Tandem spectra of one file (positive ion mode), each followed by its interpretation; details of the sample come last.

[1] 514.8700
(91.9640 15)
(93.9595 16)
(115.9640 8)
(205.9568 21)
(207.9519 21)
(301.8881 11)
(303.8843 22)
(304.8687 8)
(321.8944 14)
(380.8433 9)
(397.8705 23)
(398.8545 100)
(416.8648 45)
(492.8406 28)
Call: Likely inorganic or metal-containing ion. Retention 5.6 min.

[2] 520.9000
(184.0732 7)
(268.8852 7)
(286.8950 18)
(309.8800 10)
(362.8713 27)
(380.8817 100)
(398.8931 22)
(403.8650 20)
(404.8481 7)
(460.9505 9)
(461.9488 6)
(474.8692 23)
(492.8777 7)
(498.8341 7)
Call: Likely inorganic or metal-containing ion. Retention 6.6 min.

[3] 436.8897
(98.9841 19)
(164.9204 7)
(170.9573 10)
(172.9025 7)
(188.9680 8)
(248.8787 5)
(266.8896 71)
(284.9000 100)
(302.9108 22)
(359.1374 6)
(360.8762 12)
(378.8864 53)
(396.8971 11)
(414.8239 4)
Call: Likely inorganic or metal-containing ion. Retention 6.4 min.

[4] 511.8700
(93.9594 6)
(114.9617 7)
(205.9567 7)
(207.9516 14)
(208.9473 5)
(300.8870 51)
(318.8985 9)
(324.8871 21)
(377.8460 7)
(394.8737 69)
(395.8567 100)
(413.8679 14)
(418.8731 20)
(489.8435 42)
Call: Likely inorganic or metal-containing ion. Retention 6.3 min.

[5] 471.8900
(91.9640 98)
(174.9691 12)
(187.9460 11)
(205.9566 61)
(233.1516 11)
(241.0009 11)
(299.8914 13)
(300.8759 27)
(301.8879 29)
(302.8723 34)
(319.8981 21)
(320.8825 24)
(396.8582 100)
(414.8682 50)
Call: Likely inorganic or metal-containing ion. Retention 6.5 min.

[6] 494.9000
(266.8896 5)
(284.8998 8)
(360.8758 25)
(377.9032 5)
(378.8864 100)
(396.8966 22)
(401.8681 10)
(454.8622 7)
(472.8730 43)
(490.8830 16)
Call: Likely inorganic or metal-containing ion. Retention 6.3 min.

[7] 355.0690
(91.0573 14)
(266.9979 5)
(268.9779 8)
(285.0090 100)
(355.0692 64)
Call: Likely siloxane background ion. Retention 6.8 min.

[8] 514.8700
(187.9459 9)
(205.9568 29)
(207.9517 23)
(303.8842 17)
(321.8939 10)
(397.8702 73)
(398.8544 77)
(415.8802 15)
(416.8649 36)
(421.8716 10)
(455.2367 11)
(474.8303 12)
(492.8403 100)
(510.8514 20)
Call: Likely inorganic or metal-containing ion. Retention 6.7 min.

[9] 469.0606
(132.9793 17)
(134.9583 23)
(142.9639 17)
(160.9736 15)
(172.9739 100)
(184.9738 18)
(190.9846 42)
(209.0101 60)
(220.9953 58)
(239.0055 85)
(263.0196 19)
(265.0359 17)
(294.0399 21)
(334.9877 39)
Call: Likely metal adduct ion. Retention 5.1 min.

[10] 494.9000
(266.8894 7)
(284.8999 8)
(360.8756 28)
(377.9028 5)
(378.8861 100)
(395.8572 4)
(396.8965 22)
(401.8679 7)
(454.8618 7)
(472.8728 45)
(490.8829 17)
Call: Likely inorganic or metal-containing ion. Retention 5.2 min.

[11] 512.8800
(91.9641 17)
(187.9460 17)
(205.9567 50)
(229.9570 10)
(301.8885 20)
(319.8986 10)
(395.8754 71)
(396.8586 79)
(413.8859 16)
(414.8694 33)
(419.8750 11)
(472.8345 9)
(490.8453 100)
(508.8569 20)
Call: Likely inorganic or metal-containing ion. Retention 5.3 min.

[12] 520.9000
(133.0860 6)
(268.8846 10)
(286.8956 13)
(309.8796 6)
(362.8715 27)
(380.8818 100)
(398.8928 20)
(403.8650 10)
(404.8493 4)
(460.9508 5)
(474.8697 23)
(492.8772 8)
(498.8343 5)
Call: Likely inorganic or metal-containing ion. Retention 5.5 min.

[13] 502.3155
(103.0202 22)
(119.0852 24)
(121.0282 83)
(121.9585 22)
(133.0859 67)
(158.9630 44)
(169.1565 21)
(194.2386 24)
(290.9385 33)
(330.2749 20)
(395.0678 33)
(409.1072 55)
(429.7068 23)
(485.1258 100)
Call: Small ions: 133.0859 C6H13O3+, 119.0852 C9H11+. Retention 6.4 min.

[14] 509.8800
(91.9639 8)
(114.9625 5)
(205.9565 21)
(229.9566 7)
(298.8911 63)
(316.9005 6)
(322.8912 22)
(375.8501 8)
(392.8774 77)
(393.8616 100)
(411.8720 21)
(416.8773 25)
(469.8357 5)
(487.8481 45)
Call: Likely inorganic or metal-containing ion. Retention 6.4 min.

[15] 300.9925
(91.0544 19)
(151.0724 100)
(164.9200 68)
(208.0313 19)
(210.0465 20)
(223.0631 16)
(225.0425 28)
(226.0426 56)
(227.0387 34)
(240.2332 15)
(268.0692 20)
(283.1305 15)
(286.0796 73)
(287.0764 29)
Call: Small ions: 91.0544 C7H7+. Retention 5.8 min.

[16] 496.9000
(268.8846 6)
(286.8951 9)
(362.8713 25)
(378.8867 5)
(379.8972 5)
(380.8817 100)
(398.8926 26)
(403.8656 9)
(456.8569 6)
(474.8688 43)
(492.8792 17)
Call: Likely inorganic or metal-containing ion. Retention 5.3 min.

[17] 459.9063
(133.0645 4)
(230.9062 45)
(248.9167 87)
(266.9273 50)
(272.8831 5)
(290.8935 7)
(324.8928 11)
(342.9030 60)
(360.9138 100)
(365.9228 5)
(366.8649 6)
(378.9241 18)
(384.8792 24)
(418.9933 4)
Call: Likely inorganic or metal-containing ion. Retention 6.5 min.

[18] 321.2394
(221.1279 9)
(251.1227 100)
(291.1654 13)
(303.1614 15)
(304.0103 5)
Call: Tentative composition C18H34NaO3+. A better scan would help confirm this. Much of the strong signal is not assigned to this ion. Retention 7.0 min.

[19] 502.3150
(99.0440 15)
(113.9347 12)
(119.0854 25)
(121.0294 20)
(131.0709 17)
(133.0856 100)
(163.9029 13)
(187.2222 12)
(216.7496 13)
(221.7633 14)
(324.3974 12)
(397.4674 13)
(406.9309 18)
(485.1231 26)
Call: Formula candidates: C22H49NO9P+ (score 0.09, explains 44%); C29H44NO6+ (score 0.08, explains 37%). Small ions: 131.0709 C6H11O3+, 119.0854 C9H11+. Retention 5.0 min.

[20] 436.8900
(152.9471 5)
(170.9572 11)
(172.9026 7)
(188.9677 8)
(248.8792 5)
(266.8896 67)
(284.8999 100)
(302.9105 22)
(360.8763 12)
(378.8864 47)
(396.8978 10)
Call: Likely inorganic or metal-containing ion. Retention 5.2 min.

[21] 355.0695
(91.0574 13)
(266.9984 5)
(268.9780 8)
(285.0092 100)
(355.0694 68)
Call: Likely siloxane background ion. Retention 5.7 min.

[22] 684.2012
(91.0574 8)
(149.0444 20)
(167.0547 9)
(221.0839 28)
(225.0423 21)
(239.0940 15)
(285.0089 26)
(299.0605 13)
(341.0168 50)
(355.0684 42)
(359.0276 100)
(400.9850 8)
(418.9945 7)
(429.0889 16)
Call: Likely siloxane background ion. Retention 6.8 min.

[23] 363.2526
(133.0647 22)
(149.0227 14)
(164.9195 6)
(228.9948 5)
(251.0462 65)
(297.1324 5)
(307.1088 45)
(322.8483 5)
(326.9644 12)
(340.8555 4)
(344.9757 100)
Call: Tentative composition C22H35O4+. Much of the strong signal is not assigned to this ion. Retention 5.1 min.

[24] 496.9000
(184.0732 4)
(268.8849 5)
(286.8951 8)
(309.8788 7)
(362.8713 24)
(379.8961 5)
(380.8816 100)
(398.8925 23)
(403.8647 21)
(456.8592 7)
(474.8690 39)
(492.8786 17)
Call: Likely inorganic or metal-containing ion. Retention 6.4 min.

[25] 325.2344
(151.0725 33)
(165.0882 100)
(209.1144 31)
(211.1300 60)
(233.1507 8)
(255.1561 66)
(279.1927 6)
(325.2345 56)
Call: Formula candidates: C17H34NaO4+ (score 0.14, explains 79%). Retention 7.0 min.

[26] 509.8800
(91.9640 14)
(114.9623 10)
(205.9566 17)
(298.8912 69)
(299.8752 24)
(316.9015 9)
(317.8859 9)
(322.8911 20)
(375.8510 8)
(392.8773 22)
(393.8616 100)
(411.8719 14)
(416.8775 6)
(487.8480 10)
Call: Likely inorganic or metal-containing ion. Retention 5.3 min.

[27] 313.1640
(109.1011 6) = C8H13+
(149.1326 5) = C11H17+
(151.1479 5) = C11H19+
(195.1378 100) = C12H19O2+
(313.1611 8) = C16H25O6+ (precursor)
Call: Tentative composition C16H25O6+. Retention 6.6 min.

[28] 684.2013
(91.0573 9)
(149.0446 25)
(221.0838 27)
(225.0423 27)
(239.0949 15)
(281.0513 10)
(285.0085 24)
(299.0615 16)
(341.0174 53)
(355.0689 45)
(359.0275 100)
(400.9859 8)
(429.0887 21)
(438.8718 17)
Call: Likely siloxane background ion. Retention 5.6 min.

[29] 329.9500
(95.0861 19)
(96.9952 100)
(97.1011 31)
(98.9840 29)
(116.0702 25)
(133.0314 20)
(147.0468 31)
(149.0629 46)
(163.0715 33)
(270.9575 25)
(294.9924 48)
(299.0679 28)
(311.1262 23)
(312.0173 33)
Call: Small ions: 116.0702 C5H10NO2+, 97.1011 C7H13+, 95.0861 C7H11+. Retention 6.7 min.

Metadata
Source: Homo sapiens
Instrument: LTQ Orbitrap Velos
Preparation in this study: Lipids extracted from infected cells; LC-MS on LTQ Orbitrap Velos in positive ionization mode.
Material: cells
Time: 60 h post-infection
Dose: MOI 5
Method: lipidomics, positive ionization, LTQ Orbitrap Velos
Treatment: icSARS-CoV delta ORF6 mutant infection
Strain: 2B4
Dataset: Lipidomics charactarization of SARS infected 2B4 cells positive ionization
